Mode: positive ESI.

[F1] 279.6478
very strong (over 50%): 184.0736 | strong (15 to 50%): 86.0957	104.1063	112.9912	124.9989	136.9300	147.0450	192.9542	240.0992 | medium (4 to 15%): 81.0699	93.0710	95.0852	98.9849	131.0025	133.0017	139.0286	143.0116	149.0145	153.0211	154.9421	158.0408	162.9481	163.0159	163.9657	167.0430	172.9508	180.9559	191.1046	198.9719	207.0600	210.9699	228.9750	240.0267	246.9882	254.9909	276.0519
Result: Unknown. Elutes at 6.0 min.

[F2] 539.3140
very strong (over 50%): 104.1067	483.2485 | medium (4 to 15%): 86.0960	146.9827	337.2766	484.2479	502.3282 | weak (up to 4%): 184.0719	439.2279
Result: Fragments with one fitting formula: 104.1067 C5H14NO+, 86.0960 C5H12N+. Often a marker: 104.1067 (choline); isomers are possible. Elutes at 6.0 min.

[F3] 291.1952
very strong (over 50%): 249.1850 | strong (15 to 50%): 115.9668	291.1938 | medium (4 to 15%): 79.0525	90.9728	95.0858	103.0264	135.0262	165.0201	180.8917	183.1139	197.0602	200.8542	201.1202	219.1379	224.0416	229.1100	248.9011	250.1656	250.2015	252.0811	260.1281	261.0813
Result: Best ion formula, uncertain: C18H27O3+. (p = 0.76). Elutes at 6.2 min.
Peak assignments: 291.1938 = C18H27O3+ precursor; 249.1850 = C16H25O2+ (loss of C2H2O); 219.1379 = C14H19O2+ (loss of C4H8O); 95.0858 = C7H11+ (loss of C11H16O3)

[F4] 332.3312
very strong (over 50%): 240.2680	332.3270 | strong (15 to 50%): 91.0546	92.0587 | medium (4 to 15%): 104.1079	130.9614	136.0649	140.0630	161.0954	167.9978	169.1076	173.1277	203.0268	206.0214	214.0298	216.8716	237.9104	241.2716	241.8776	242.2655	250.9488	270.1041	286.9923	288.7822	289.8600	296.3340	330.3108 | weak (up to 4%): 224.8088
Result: Candidate ion formulas, none certain: C23H42N+, score 0.09. Fragments with one fitting formula: 91.0546 C7H7+. Often a marker: 91.0546 (benzyl or tropylium); isomers are possible. Elutes at 6.2 min.

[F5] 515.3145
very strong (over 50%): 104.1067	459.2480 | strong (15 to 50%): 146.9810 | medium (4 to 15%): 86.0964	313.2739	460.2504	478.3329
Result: Fragments with one fitting formula: 104.1067 C5H14NO+, 86.0964 C5H12N+. Often a marker: 104.1067 (choline); isomers are possible. Elutes at 6.2 min.

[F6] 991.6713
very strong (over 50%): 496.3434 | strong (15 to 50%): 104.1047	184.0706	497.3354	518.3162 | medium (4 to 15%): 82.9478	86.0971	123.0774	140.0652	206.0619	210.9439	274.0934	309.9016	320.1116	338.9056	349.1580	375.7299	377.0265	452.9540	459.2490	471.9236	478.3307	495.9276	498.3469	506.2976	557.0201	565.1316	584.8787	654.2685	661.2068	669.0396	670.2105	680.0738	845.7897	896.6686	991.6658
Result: The ion is C48H101N2O14P2+. A better scan would help confirm this. (p = 0.95). Elutes at 6.2 min.
Peak assignments: 991.6658 = C48H101N2O14P2+ precursor; 496.3434 = C31H46NO4+; 86.0971 = C5H12N+

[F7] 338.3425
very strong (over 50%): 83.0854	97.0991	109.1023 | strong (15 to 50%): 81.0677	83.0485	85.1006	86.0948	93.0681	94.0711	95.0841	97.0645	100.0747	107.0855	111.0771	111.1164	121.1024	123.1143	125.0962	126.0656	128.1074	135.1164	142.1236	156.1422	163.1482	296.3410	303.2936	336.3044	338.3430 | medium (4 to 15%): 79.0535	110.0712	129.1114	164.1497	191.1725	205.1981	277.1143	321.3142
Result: The ion is C22H44NO+. Elutes at 6.3 min.

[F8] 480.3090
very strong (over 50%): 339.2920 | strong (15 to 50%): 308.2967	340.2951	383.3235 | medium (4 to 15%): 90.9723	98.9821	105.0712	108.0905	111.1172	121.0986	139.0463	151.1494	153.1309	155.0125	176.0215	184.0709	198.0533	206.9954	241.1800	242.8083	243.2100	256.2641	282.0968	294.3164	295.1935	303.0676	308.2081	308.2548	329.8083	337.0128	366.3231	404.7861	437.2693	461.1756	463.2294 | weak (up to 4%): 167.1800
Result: The ion is C23H47NO7P+. Elutes at 6.3 min.

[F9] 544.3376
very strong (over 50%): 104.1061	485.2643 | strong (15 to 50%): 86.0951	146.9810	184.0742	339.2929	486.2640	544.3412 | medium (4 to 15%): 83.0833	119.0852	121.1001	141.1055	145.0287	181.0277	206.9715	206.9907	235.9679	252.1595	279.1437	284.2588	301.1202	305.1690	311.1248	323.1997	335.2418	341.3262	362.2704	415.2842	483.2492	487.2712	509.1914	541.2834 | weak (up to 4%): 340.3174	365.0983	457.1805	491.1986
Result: Ion C26H52NNaO7P+, likely [M+Na]+ of C26H52NO7P; structure open. Likely class: Glycerophospholipids. (p = 0.91). Elutes at 6.3 min.
Peak assignments: 544.3412 = C26H52NNaO7P+ precursor; 485.2643 = C23H43NaO7P+ (loss of C3H9N); 339.2929 = C24H37N+•; 311.1248 = C12H24O7P+; 284.2588 = C17H34NO2+; 252.1595 = C14H22NO3+; 146.9810 = C2H5NaO4P+; 145.0287 = C9H5O2+; 119.0852 = C9H11+; 104.1061 = C5H14NO+

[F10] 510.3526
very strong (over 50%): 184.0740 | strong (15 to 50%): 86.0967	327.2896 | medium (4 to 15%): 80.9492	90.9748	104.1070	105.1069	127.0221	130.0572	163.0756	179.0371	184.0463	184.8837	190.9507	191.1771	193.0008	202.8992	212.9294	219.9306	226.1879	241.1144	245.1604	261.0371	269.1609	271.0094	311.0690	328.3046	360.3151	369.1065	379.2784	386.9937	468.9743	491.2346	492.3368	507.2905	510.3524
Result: Fragments with one fitting formula: 104.1070 C5H14NO+, 86.0967 C5H12N+. Elutes at 6.4 min.

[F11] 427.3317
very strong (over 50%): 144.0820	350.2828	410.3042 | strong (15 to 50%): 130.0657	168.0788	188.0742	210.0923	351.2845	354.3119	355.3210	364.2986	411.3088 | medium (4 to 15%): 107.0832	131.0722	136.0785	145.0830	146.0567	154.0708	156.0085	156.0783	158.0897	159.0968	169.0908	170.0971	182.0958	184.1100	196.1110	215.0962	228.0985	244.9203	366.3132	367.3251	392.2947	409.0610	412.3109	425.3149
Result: Best ion formula, uncertain: C27H43N2O2+. A better scan would help confirm this. (p = 0.83). Elutes at 6.4 min.
Peak assignments: 410.3042 = C27H40NO2+ (loss of NH3); 392.2947 = C27H38NO+ (loss of H2O + NH3); 364.2986 = C26H38N+ (loss of CH5NO2); 350.2828 = C25H36N+ (loss of C2H7NO2); 196.1110 = C14H14N+; 182.0958 = C13H12N+; 170.0971 = C12H12N+; 130.0657 = C9H8N+

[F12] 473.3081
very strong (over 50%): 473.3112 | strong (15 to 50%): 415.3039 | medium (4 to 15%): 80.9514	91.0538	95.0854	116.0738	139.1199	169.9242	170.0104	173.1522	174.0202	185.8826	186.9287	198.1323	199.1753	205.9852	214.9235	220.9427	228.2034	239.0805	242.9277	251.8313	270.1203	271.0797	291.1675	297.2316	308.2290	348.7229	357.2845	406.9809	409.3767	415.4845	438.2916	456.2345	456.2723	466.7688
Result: Fragments with one fitting formula: 95.0854 C7H11+, 91.0538 C7H7+. Often a marker: 91.0538 (benzyl or tropylium); isomers are possible. Elutes at 6.5 min.

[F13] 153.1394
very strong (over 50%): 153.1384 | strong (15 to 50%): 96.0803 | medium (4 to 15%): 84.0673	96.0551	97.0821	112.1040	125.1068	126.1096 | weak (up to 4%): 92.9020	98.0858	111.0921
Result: Best ion formula, uncertain: C9H17N2+. A better scan would help confirm this. (p = 0.82). Elutes at 6.6 min.
Peak assignments: 153.1384 = C9H17N2+ precursor; 125.1068 = C7H13N2+ (loss of C2H4); 111.0921 = C6H11N2+ (loss of C3H6); 96.0803 = C6H10N+ (loss of C3H7N)

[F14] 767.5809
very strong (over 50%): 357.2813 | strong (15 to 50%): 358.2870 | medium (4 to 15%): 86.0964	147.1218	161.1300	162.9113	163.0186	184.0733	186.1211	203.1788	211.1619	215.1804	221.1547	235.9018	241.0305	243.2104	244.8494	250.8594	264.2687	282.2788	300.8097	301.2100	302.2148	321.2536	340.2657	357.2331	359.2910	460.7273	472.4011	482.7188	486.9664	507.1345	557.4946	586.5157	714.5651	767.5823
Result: Best ion formula, uncertain: C48H79O7+. Elutes at 6.6 min.

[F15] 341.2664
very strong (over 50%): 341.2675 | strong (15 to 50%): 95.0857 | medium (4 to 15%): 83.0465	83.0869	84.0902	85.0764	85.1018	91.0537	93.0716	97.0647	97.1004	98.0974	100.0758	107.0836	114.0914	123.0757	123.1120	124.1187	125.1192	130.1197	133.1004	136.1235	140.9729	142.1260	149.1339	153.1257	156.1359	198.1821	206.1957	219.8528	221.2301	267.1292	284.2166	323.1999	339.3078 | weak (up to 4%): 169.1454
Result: Fragments with one fitting formula: 133.1004 C10H13+, 114.0914 C6H12NO+, 100.0758 C5H10NO+, 97.0647 C6H9O+, 95.0857 C7H11+, 91.0537 C7H7+, 85.0764 C4H9N2+. Often a marker: 91.0537 (benzyl or tropylium); isomers are possible. Elutes at 6.7 min.

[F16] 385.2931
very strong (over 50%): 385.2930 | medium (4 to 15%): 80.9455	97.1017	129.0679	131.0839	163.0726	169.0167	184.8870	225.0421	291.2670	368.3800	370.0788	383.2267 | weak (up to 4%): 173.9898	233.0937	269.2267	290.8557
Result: Reads as siloxane background ion. A better scan would help confirm this. (p = 0.93). Elutes at 6.7 min.

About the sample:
Species: Parvimonas micra
Mass spectrometer: maXis
Preparation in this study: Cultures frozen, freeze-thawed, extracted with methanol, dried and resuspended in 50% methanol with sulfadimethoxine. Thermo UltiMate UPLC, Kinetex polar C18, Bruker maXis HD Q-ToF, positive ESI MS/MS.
Strain: Parvimonas micra CC57A
Medium: fecal culture medium with bile salts
Material: bacterial culture
Extract: methanol
Time: 72 h anaerobic incubation
Method: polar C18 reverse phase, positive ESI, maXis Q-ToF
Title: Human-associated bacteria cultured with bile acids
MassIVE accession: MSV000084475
